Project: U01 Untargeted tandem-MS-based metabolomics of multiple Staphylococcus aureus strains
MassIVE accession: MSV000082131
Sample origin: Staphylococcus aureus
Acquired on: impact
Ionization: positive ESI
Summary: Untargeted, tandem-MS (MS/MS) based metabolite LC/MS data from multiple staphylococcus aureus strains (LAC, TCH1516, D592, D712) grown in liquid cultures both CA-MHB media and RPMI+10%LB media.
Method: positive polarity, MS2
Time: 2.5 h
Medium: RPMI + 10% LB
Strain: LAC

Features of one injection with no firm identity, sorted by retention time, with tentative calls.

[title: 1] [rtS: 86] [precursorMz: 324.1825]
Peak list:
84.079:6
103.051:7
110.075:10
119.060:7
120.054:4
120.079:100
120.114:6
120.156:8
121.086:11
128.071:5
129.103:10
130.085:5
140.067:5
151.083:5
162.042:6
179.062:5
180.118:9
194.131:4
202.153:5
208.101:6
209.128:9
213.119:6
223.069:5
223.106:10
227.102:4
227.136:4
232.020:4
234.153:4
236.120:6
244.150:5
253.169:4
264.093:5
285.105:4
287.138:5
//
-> By mass alone: 129.103 C6H13N2O+, 84.079 C5H10N+.

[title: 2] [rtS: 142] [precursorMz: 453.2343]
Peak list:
84.080:10 C5H10N+
153.137:65 C9H17N2+
154.142:5
181.134:73 C10H17N2O+
182.135:7
183.147:5 C10H19N2O+
185.128:21 C9H17N2O2+
209.128:100 C11H17N2O2+
210.129:17
213.125:10 C15H17O+
241.123:8
257.112:6 C11H17N2O5+
310.172:8
338.173:37
339.175:9
356.184:4
//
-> Ion C21H33N4O7+, likely [M+H]+ of C21H32N4O7; structure open.

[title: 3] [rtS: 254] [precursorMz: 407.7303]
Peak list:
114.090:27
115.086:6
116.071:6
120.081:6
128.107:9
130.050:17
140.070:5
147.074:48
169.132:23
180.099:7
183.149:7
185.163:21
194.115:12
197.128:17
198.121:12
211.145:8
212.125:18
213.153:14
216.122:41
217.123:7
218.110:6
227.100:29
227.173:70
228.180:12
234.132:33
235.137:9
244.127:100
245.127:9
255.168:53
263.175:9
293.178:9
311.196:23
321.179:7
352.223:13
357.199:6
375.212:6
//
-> By mass alone: 128.107 C7H14NO+, 120.081 C8H10N+, 116.071 C5H10NO2+, 115.086 C5H11N2O+.

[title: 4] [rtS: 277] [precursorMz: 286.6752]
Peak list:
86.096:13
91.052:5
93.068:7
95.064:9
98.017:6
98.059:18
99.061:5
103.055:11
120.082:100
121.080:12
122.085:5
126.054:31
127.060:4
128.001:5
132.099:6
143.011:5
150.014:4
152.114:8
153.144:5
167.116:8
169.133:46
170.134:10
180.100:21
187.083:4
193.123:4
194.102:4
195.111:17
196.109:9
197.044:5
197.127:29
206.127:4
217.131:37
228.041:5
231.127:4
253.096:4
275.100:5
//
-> By mass alone: 86.096 C5H12N+.

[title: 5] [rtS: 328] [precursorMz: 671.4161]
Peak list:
120.076:8 C3H10N3O2+
133.069:8
140.077:7
171.152:6
172.152:6
173.130:6
181.132:8 C10H17N2O+
183.081:6
188.068:6 C11H10NO2+
189.084:6
201.149:8
211.152:11
217.127:23 C8H17N4O3+
226.150:8 C6H20N5O4+
244.861:6
245.133:9
279.175:10
288.105:6
326.967:6
345.984:8
376.216:27 C15H30N5O6+
377.234:14
418.112:7
473.274:100 C25H37N4O5+
473.892:6
474.270:34 C24H36N5O5+
475.217:12 C23H31N4O7+
479.133:6
526.730:7
527.231:6
538.215:8
543.681:6
562.247:7
605.250:6
623.030:39
624.041:13
//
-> Ion formula probably C35H55N6O7+. This spectrum alone may not be enough to confirm it.

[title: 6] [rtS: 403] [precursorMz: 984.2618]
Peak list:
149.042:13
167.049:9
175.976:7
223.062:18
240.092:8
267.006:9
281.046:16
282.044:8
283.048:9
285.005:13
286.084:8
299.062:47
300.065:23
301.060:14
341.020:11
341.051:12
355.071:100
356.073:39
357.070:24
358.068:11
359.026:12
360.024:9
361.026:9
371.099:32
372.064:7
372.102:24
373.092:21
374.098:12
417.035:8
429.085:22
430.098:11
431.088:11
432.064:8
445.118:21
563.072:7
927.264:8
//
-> Likely siloxane background ion.
